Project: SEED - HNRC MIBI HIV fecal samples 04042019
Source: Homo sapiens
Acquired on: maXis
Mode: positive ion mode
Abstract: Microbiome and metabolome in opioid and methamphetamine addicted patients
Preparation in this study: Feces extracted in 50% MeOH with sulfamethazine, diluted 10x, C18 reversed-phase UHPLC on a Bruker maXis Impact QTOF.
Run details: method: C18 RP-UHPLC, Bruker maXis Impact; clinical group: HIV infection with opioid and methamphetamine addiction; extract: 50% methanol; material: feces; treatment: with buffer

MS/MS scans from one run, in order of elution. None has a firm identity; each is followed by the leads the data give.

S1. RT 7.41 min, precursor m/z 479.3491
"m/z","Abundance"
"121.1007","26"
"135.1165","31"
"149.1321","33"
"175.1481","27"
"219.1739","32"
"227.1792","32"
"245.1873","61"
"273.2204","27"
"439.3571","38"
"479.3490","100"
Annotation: Low-mass fragments fit 149.1321 C11H17+, 135.1165 C10H15+, 121.1007 C9H13+.

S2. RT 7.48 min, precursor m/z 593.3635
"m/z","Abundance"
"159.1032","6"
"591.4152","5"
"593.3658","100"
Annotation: Best ion formula, uncertain: C31H54NaO9+. Another ion of the same compound would help confirm this.

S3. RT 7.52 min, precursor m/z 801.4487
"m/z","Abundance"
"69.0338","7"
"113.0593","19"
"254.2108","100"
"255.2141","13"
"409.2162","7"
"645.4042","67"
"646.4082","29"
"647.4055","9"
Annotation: Low-mass fragments fit 113.0593 C6H9O2+, 69.0338 C4H5O+.

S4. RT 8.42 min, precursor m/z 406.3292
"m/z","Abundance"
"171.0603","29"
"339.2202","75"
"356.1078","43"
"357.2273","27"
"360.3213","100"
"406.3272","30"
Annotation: Best ion formula, uncertain: C25H44NO3+. This scan alone may not settle the call.

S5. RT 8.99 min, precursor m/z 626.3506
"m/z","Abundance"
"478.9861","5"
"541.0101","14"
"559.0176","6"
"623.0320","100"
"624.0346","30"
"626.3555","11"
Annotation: Ion formula C32H52NO11+; adduct and structure open. Some main peaks are unassigned, so the spectrum may be mixed.

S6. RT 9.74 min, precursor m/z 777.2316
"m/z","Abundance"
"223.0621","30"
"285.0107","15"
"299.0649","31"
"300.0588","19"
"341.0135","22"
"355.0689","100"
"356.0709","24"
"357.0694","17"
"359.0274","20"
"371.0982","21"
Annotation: Reads as siloxane background ion. Estimated probability 0.95.

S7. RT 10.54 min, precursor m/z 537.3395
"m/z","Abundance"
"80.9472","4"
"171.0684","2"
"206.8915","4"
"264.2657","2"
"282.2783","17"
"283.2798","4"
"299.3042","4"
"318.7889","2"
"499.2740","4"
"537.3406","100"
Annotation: Best ion formula, uncertain: C28H50NaO8+. Another ion of the same compound would help confirm this.

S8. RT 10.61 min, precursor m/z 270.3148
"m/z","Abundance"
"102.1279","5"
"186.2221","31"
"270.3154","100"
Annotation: Ion formula C18H40N+; adduct and structure open. This scan alone may not settle the call.

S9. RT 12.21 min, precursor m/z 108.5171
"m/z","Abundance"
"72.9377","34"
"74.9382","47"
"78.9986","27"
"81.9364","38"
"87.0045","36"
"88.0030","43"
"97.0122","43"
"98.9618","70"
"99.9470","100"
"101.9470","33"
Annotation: Reads as inorganic or metal-containing ion. Estimated probability 0.80.
